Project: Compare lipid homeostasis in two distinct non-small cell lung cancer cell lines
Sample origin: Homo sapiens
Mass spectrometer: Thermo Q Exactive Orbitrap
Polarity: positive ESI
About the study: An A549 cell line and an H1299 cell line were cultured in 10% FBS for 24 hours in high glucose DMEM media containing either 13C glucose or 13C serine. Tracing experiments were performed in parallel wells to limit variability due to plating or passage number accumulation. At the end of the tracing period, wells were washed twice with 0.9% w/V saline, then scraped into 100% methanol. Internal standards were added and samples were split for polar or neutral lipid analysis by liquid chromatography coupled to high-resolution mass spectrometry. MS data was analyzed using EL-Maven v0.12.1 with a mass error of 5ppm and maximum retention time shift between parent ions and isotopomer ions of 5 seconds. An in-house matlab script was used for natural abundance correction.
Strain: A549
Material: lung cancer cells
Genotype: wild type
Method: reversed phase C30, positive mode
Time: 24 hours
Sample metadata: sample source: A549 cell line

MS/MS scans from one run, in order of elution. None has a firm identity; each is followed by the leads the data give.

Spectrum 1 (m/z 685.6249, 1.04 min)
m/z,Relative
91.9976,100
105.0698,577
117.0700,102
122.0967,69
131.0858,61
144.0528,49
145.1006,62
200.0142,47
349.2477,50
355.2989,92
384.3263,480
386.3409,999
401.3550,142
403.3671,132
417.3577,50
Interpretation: Ion formula probably C44H81N2O3+. Estimated probability 0.67.
Possible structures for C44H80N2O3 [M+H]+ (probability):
- CCCCCCCCCCCCCCCCCC(=O)NCc1cccc(CNC(=O)CCCCCCCCCCC(O)CCCCCC)c1 15%
- CCCCCCCCCCCCCCCCCC(=O)NCc1ccc(CNC(=O)CCCCCCCCCCC(O)CCCCCC)cc1 (in silico) 4%
- something else 81%

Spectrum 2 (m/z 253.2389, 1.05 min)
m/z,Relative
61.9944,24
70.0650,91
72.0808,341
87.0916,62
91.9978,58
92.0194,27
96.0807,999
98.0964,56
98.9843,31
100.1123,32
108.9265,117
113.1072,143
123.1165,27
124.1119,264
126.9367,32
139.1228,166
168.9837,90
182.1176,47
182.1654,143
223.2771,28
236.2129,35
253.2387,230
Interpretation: Candidate ion formulas, none certain: C14H29N4+, score 0.90. If right, neutral C14H28N4, [M+H]+. Under C14H29N4+: main product ions: 182.1654 C10H20N3+, 139.1228 C8H15N2+, 124.1119 C8H14N+, 113.1072 C6H13N2+, 96.0807 C6H10N+, 72.0808 C4H10N+.

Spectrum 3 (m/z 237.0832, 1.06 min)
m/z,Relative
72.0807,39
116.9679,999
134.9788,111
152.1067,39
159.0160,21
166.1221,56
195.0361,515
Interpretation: Probably not a sample metabolite as such: calcium adduct ion, CaC8H21O3S+. Estimated probability 0.93.

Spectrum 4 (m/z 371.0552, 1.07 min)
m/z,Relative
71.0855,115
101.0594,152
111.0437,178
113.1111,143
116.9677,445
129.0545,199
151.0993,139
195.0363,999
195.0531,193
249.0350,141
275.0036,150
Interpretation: Likely metal adduct ion. This scan alone may not settle the call. Estimated probability 0.76.

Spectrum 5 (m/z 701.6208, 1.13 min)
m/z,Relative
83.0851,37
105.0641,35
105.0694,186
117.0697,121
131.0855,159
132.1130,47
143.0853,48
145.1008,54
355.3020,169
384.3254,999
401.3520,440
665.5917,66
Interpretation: Main product ions: 401.3520 C26H45N2O+, 384.3254 C26H42NO+, 105.0694 C8H9+. Tentatively CCCCCCC(O)CCCCCCCCCCC(=O)NCc1cccc(CNC(=O)CCCCCCCCCCC(O)CCCCCC)c1 or a related isomer (C44H80N2O4, [M+H]+). Likely class: Fatty Acyls. Estimated probability 0.53.
Possible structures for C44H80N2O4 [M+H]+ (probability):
- CCCCCCC(O)CCCCCCCCCCC(=O)NCc1cccc(CNC(=O)CCCCCCCCCCC(O)CCCCCC)c1 53%
- something else 47%

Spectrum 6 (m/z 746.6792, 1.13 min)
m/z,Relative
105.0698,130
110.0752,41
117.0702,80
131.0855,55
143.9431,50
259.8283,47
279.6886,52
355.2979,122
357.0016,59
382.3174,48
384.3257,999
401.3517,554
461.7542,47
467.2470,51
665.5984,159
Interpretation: Fragments with one fitting formula: 131.0855 C10H11+, 117.0702 C9H9+, 105.0698 C8H9+. Candidate ion formulas, none certain: C44H93NO5P+, score 0.32.

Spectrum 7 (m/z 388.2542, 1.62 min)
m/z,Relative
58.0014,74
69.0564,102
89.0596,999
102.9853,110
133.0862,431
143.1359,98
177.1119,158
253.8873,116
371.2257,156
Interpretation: Assigned ions: 371.2257 C16H35O9+, 177.1119 C8H17O4+, 133.0862 C6H13O3+, 89.0596 C4H9O2+. [M+NH4]+ of C16H34O9, probably Octaethylene glycol, OCCOCCOCCOCCOCCOCCOCCOCCO. Likely class: Organooxygen compounds. Estimated probability 0.87.
Possible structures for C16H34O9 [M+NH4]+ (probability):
- Octaethylene glycol, OCCOCCOCCOCCOCCOCCOCCOCCO 87%
- something else 13%

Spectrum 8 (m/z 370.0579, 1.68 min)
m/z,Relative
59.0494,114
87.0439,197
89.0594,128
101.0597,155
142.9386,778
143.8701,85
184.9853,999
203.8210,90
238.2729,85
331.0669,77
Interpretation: Fragments with one fitting formula: 89.0594 C4H9O2+, 87.0439 C4H7O2+, 59.0494 C3H7O+.

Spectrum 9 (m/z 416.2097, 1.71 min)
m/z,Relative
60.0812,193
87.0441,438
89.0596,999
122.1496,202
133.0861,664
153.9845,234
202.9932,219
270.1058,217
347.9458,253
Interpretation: Fragments with one fitting formula: 133.0861 C6H13O3+, 89.0596 C4H9O2+, 87.0441 C4H7O2+, 60.0812 C3H10N+.

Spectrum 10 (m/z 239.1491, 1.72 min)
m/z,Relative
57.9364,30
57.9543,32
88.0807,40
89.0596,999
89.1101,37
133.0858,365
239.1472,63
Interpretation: [M+H]+ of C10H22O6, probably pentaethylene glycol, OCCOCCOCCOCCOCCO. Estimated probability 0.72.
Possible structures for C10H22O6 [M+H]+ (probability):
- pentaethylene glycol, OCCOCCOCCOCCOCCO 72%
- something else 28%

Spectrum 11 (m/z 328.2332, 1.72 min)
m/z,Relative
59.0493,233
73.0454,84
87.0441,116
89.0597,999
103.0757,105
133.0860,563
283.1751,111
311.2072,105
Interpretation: Precursor loses NH3 to 311.2072, C2H7N to 283.1751. Tentatively COCCOCCOCCOCCOCCOCCOC (C14H30O7, [M+NH4]+). Likely class: Organooxygen compounds. Estimated probability 0.59.
Possible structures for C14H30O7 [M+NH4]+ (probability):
- COCCOCCOCCOCCOCCOCCOC 59%
- something else 41%

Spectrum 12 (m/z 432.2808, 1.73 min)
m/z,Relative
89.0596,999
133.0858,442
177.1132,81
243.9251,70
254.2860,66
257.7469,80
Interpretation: [M+NH4]+ of C18H38O10, probably Nonaethylene glycol, OCCOCCOCCOCCOCCOCCOCCOCCOCCO. Likely class: Organooxygen compounds. Estimated probability 0.85.
Possible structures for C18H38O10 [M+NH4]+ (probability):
- Nonaethylene glycol, OCCOCCOCCOCCOCCOCCOCCOCCOCCO 85%
- something else 15%

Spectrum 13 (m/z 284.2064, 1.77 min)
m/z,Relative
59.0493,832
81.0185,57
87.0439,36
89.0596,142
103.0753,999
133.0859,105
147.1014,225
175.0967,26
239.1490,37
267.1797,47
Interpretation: [M+NH4]+ of C12H26O6, probably 2,5,8,11,14,17-Hexaoxaoctadecane, COCCOCCOCCOCCOCCOC. Likely class: Organooxygen compounds. Estimated probability 0.86.
Possible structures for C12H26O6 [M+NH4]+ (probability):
- 2,5,8,11,14,17-Hexaoxaoctadecane, COCCOCCOCCOCCOCCOC 86%
- something else 14%

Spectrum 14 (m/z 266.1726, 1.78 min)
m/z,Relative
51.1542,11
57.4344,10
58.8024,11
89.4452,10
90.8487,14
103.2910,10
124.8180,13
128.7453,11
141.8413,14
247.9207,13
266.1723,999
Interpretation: The ion is C13H25NNaO3+. This ion alone may not settle the call.

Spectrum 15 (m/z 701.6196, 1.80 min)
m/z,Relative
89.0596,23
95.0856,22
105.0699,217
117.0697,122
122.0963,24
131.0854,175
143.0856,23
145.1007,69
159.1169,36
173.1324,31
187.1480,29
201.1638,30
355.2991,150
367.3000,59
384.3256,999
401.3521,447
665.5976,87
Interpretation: Tentatively CCCCCCC(O)CCCCCCCCCCC(=O)NCc1cccc(CNC(=O)CCCCCCCCCCC(O)CCCCCC)c1 or a related isomer (C44H80N2O4, [M+H]+). Likely class: Fatty Acyls. Estimated probability 0.54.
Possible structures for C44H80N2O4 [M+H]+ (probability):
- CCCCCCC(O)CCCCCCCCCCC(=O)NCc1cccc(CNC(=O)CCCCCCCCCCC(O)CCCCCC)c1 54%
- something else 46%

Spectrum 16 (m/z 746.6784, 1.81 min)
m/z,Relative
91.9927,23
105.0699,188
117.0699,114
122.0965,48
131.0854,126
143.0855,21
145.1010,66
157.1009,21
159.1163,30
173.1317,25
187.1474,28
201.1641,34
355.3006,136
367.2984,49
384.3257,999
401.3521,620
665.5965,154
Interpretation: Fragments with one fitting formula: 145.1010 C11H13+, 131.0854 C10H11+, 117.0699 C9H9+, 105.0699 C8H9+. Candidate ion formulas, none certain: C44H93NO5P+, score 0.18.

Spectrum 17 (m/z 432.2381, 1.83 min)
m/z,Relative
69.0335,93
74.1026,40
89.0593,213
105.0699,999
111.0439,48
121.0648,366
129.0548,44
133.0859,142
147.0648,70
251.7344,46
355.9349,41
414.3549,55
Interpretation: Assigned ions: 147.0648 C6H11O4+, 129.0548 C6H9O3+, 121.0648 C8H9O+, 111.0439 C6H7O2+, 105.0699 C8H9+, 69.0335 C4H5O+. Likely formula C24H30O6 ([M+NH4]+, ion C24H34NO6+). Estimated probability 0.74.
Possible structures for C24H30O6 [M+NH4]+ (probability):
- Cc1ccc(C2OC3COC(c4ccc(C(C)C)cc4)OC3C(C(O)CO)O2)cc1 (in silico) 11%
- something else 89%

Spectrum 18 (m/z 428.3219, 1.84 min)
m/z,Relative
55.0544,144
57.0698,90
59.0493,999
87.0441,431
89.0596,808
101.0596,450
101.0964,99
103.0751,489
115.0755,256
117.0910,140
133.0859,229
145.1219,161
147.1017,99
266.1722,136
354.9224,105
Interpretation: Ion formula probably C20H46NO8+. This spectrum alone may not be enough to confirm it. Estimated probability 0.63.

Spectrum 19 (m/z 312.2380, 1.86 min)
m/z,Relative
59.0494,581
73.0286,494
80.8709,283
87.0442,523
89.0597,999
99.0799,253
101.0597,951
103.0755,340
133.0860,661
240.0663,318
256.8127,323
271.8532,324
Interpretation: Ion formula probably C14H34NO6+. Estimated probability 0.51.

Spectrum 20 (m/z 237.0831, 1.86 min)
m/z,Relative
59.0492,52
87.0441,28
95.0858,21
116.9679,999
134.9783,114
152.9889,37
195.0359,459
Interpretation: Probably not a sample metabolite as such: calcium adduct ion, CaC8H21O3S+. Estimated probability 0.93.

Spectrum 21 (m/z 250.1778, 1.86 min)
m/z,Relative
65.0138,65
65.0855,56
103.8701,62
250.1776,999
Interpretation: Ion formula probably C13H25NNaO2+. This ion alone may not settle the call.

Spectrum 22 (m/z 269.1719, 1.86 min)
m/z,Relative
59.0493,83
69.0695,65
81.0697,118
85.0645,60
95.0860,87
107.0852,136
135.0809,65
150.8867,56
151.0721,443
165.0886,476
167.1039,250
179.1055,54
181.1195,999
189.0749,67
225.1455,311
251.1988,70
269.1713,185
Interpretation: Fragments with one fitting formula: 69.0695 C5H9+, 59.0493 C3H7O+. Candidate ion formulas, none certain: C13H26NaO4+, score 0.12.
